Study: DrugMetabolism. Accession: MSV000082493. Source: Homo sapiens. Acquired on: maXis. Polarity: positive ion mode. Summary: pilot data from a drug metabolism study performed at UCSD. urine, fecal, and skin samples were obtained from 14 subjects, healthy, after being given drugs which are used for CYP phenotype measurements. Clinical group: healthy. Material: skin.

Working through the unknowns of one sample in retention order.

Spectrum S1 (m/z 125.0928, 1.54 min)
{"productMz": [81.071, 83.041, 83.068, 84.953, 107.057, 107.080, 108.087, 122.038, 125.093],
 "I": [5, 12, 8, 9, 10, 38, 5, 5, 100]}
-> Best ion formula, uncertain: C6H14NaO+. A better scan would help confirm this.

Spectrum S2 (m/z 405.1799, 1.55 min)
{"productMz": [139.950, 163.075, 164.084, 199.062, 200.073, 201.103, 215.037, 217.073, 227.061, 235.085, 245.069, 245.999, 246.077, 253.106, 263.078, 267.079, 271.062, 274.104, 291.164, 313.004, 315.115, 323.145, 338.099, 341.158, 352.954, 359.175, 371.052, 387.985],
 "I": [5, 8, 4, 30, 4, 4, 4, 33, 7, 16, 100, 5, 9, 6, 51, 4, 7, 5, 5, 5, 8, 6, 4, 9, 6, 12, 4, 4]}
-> Best ion formula, uncertain: C24H25N2O4+. A better scan would help confirm this.
Fragment ions: 163.075 C10H11O2+ | 201.103 C12H13N2O+ | 235.085 C15H11N2O+ | 245.069 C16H9N2O+ | 246.077 C13H12NO4+ | 263.078 C16H11N2O2+ | 274.104 C15H16NO4+ | 359.175 C23H23N2O2+

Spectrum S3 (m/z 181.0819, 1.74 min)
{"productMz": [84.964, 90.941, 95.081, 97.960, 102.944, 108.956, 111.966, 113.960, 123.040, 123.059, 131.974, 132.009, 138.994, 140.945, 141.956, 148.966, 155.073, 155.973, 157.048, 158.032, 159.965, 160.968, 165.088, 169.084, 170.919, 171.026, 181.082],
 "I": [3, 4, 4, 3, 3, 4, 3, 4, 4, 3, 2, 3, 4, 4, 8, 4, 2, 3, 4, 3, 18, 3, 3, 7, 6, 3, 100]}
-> Likely inorganic or metal-containing ion. A better scan would help confirm this.

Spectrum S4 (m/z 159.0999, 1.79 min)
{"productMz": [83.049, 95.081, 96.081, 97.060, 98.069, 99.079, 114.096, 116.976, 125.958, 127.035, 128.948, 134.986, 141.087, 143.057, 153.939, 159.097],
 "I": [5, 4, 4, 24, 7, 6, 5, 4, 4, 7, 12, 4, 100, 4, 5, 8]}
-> Best ion formula, uncertain: C8H15O3+. A better scan would help confirm this.

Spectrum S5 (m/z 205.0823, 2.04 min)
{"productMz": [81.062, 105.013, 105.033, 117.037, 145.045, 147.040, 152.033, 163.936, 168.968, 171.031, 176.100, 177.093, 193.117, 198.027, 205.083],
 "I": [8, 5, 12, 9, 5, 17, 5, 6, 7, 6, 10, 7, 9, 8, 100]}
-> Best ion formula, uncertain: C10H14NaO3+. A better scan would help confirm this.

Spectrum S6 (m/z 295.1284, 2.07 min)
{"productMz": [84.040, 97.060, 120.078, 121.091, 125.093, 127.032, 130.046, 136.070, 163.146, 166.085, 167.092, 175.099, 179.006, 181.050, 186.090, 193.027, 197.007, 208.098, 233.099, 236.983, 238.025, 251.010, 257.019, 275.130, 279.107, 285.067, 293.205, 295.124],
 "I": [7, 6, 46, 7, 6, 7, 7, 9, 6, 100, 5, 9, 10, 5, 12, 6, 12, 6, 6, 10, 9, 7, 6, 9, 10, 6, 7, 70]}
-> Mass differences fit C5H7NO3 to 166.085. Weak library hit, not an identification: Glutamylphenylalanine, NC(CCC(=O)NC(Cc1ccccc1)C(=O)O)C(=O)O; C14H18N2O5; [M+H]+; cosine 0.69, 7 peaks.

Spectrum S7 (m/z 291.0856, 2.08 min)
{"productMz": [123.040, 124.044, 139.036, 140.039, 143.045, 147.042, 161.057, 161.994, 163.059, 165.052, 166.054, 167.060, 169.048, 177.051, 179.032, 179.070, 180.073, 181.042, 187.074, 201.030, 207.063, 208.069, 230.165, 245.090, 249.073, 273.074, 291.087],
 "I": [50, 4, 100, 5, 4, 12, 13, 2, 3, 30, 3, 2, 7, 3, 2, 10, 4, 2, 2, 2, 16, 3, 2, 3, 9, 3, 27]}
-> The ion is C15H15O6+. A better scan would help confirm this. Much of the strong signal is not assigned to this ion.

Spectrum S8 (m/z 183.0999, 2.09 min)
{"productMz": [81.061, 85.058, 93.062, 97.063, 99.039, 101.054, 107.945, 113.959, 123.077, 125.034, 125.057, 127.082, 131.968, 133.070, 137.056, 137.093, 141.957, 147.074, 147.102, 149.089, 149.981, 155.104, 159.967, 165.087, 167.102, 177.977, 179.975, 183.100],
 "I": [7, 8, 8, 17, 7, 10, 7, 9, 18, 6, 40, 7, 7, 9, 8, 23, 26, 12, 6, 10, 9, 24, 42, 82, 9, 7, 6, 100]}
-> The ion is C10H15O3+. A better scan would help confirm this.

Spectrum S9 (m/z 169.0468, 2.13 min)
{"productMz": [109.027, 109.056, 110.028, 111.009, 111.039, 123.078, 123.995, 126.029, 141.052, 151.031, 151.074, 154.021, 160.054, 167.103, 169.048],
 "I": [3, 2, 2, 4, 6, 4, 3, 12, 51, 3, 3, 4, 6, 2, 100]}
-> Best ion formula, uncertain: C6H10NaO4+. A better scan would help confirm this.
Fragment ions: 141.052 C5H10NaO3+ | 169.048 C6H10NaO4+ (precursor)

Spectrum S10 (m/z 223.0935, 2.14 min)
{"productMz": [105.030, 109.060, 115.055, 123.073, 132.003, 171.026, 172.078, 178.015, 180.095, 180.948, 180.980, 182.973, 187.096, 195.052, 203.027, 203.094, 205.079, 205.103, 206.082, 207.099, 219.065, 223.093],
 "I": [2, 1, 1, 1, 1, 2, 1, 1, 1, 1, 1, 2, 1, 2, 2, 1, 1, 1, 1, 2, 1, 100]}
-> Best ion formula, uncertain: C10H16NaO4+. A better scan would help confirm this.

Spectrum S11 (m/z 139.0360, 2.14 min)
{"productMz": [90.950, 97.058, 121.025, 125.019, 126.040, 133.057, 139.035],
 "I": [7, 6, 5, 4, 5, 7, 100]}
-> Best ion formula, uncertain: C5H8NaO3+. A better scan would help confirm this.

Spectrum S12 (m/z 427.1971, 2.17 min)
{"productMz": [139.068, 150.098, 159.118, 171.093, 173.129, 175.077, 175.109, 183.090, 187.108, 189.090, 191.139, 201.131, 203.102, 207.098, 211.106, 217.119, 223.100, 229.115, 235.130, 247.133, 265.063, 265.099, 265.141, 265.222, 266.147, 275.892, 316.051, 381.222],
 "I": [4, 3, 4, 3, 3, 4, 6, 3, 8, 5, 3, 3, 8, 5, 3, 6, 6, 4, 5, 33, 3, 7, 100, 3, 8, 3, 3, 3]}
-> Ion C21H31O9+, likely [M+H]+ of C21H30O9; structure open. A better scan would help confirm this.
Fragment ions: 189.090 C12H13O2+ | 217.119 C14H17O2+ | 235.130 C14H19O3+ | 247.133 C15H19O3+ | 265.141 C15H21O4+

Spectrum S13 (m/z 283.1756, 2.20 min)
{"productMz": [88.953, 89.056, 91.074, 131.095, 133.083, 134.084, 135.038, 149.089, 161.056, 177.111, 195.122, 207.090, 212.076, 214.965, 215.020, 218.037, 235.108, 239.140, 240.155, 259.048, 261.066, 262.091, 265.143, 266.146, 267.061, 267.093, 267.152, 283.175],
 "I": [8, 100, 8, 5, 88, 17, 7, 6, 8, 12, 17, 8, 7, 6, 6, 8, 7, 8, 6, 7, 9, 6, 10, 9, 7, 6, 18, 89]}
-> Best ion formula, uncertain: C12H27O7+. Much of the strong signal is not assigned to this ion.

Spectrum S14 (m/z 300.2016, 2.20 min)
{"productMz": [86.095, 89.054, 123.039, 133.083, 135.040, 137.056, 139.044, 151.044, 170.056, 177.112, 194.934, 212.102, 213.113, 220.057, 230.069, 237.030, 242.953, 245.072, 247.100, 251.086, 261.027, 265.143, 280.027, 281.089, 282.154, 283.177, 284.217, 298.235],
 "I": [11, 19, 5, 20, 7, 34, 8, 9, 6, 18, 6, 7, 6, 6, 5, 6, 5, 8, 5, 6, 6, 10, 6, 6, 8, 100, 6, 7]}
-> Best ion formula, uncertain: C12H30NO7+. This ion alone may not settle the call.

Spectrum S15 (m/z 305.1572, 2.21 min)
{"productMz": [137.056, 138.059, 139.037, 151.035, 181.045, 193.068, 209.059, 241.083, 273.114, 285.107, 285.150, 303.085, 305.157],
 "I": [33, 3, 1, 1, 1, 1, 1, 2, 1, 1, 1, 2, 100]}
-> [M+Na]+ of C12H26O7; best candidate, uncertain: Hexaethylene glycol, OCCOCCOCCOCCOCCOCCO. This ion alone may not settle the call.
